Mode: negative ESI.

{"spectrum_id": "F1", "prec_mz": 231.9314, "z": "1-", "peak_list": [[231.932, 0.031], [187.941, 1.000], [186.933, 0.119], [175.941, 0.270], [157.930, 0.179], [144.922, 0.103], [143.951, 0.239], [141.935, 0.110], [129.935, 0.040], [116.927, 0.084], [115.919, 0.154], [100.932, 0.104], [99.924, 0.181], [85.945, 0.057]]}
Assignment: Reads as inorganic or metal-containing ion. tR 26.6 min. Energy setting: 21.5.

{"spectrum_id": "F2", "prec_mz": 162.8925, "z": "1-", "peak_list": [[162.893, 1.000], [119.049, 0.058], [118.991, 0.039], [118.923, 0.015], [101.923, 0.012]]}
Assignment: Reads as inorganic or metal-containing ion. This scan alone may not settle the call. tR 26.6 min. Energy setting: 21.5.

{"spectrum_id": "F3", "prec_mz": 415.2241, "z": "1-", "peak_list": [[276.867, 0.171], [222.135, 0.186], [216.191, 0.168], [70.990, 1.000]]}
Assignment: Best ion formula, uncertain: C23H31N2O5-. Much of the strong signal is not assigned to this ion. tR 26.6 min. Energy setting: 21.5.

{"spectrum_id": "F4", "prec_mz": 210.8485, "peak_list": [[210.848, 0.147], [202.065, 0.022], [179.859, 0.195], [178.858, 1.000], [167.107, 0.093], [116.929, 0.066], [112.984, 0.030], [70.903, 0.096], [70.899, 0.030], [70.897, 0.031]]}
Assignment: Reads as inorganic or metal-containing ion. tR 26.6 min. Energy setting: 21.5.

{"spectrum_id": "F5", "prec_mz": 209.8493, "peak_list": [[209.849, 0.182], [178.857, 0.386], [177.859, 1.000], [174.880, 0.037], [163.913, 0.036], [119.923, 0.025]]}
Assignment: Reads as inorganic or metal-containing ion. tR 26.6 min. Energy setting: 21.5.

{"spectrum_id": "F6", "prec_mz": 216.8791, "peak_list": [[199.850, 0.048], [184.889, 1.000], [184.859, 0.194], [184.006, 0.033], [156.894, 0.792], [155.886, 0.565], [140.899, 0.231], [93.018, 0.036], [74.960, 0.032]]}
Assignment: Reads as inorganic or metal-containing ion. tR 26.6 min. Energy setting: 21.5.

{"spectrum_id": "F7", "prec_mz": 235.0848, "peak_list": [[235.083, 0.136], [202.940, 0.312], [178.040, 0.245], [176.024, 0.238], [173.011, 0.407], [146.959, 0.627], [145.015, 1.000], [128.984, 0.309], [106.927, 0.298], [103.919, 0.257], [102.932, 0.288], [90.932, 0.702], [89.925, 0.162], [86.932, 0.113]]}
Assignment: Reads as inorganic or metal-containing ion. This scan alone may not settle the call. tR 26.6 min. Energy setting: 21.5.

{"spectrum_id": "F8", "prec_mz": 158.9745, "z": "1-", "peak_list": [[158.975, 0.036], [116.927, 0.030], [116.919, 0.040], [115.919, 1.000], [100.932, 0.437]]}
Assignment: Reads as inorganic or metal-containing ion. tR 26.6 min. Energy setting: 21.5.

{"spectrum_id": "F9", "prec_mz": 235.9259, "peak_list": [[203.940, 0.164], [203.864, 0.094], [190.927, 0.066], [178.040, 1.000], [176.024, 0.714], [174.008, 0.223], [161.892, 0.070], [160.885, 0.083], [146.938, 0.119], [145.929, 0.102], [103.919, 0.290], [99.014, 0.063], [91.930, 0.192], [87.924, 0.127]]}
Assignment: Reads as inorganic or metal-containing ion. tR 26.6 min. Energy setting: 21.5.

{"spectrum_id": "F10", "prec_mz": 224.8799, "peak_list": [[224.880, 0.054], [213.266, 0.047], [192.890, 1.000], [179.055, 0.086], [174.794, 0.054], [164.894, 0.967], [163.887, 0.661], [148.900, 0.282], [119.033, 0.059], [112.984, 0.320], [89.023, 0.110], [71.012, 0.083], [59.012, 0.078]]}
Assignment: Reads as inorganic or metal-containing ion. tR 26.6 min. Energy setting: 21.5.

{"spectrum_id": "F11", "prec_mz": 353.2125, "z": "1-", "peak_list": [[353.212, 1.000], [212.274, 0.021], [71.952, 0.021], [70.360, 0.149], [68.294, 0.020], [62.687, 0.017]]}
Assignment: Best ion formula, uncertain: C23H29O3-. This scan alone may not settle the call. tR 26.6 min. Energy setting: 21.5.

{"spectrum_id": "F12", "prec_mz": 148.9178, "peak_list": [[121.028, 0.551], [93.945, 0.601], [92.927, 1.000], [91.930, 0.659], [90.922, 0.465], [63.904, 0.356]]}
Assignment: Reads as inorganic or metal-containing ion. tR 26.6 min. Energy setting: 21.5.

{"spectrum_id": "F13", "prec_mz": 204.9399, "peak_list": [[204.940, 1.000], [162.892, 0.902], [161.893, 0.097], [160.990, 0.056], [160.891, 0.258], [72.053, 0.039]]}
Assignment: Reads as inorganic or metal-containing ion. This scan alone may not settle the call. tR 26.7 min. Energy setting: 21.5.

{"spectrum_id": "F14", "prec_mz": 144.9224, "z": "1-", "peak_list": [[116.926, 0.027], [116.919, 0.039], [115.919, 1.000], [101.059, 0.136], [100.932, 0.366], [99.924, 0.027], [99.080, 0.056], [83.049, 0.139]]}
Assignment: Reads as inorganic or metal-containing ion. tR 26.7 min. Energy setting: 21.5.

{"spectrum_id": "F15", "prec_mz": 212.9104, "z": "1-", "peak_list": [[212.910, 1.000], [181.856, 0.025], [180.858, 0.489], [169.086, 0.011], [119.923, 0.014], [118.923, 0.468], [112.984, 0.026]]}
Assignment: Reads as inorganic or metal-containing ion. tR 26.7 min. Energy setting: 21.5.

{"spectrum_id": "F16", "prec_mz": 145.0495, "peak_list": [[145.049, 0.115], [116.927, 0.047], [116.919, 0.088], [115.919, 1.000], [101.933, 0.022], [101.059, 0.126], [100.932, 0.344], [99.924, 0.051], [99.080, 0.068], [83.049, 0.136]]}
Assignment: Reads as inorganic or metal-containing ion. The spectrum may be mixed. tR 26.7 min. Energy setting: 21.5.

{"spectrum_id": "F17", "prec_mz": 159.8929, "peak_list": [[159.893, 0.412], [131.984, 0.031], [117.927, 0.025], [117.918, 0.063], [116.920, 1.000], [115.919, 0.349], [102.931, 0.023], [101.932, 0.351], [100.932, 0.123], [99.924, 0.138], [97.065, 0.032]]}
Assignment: Reads as inorganic or metal-containing ion. The spectrum may be mixed. tR 26.7 min. Energy setting: 21.5.

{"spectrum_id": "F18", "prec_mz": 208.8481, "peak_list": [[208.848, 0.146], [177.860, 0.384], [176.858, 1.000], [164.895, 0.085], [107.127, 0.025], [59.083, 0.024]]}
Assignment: Reads as inorganic or metal-containing ion. tR 26.7 min. Energy setting: 21.5.

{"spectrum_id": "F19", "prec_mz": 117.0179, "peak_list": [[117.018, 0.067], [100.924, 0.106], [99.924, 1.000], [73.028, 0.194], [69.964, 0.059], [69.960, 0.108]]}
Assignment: Reads as inorganic or metal-containing ion. The spectrum may be mixed. tR 26.7 min. Energy setting: 21.5.

{"spectrum_id": "F20", "prec_mz": 369.2185, "z": "1-", "peak_list": [[315.833, 0.059], [295.182, 1.000, "C19H23N2O- (loss of C3H6O2)"], [233.166, 0.653, "C14H21N2O-"], [131.997, 0.046]]}
Assignment: Best ion formula, uncertain: C22H29N2O3-. This scan alone may not settle the call. tR 26.7 min. Energy setting: 21.5.

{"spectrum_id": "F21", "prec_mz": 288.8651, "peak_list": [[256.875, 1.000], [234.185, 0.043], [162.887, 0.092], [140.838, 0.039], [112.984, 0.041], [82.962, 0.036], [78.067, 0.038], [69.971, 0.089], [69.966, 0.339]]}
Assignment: Reads as inorganic or metal-containing ion. tR 26.7 min. Energy setting: 21.5.

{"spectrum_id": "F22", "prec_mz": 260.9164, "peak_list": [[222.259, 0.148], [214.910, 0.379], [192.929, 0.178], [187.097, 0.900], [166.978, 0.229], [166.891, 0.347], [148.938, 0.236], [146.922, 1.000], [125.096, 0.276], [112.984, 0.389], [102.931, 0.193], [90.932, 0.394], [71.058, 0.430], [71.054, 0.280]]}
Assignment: Reads as inorganic or metal-containing ion. tR 26.7 min. Energy setting: 21.5.

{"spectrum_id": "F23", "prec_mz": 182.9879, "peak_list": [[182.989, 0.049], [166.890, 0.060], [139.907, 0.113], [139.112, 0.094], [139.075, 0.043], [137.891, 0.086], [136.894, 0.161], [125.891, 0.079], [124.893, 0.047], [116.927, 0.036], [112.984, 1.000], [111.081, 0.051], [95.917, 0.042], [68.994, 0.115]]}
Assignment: Reads as inorganic or metal-containing ion. The spectrum may be mixed. tR 26.7 min. Energy setting: 21.5.

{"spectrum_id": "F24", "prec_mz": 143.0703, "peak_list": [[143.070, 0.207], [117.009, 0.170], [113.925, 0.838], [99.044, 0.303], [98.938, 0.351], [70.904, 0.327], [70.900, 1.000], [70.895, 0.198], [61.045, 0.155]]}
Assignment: Reads as inorganic or metal-containing ion. This scan alone may not settle the call. The spectrum may be mixed. tR 26.7 min. Energy setting: 21.5.

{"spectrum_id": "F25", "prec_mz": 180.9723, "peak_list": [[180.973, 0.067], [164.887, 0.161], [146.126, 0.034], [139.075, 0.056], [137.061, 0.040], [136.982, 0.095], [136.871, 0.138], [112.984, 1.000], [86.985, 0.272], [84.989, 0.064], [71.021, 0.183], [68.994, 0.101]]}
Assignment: Reads as inorganic or metal-containing ion. The spectrum may be mixed. tR 26.7 min. Energy setting: 21.5.

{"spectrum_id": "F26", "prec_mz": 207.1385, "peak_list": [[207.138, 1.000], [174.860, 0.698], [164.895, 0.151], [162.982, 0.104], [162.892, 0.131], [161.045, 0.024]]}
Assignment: Reads as inorganic or metal-containing ion. The spectrum may be mixed. tR 26.8 min. Energy setting: 21.5.

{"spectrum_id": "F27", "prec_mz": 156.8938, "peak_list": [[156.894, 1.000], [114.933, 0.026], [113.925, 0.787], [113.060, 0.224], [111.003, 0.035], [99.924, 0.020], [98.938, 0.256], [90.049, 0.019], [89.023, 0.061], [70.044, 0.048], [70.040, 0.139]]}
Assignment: Reads as inorganic or metal-containing ion. The spectrum may be mixed. tR 26.8 min. Energy setting: 21.5.

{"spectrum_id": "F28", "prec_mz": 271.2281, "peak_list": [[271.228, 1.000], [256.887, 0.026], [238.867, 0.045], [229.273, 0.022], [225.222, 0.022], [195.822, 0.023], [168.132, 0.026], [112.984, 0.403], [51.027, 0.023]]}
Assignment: Best ion formula, uncertain: C16H31O3-. The spectrum may be mixed. tR 26.8 min. Energy setting: 21.5.

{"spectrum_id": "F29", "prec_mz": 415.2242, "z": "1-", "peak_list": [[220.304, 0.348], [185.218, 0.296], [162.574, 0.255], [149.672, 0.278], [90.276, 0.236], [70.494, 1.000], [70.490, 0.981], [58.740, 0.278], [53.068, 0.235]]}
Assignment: Best ion formula, uncertain: C23H31N2O5-. This ion alone may not settle the call. Much of the strong signal is not assigned to this ion. tR 26.8 min. Energy setting: 21.5.

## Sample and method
Source: Solanum lycopersicum
MS platform: Thermo Q Exactive Plus Orbitrap
Method: C30 reversed phase, negative mode
Material: roots
Extract: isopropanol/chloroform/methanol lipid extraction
Treatment: hypoxia (48 h waterlogging)
Strain: Moneymaker
Run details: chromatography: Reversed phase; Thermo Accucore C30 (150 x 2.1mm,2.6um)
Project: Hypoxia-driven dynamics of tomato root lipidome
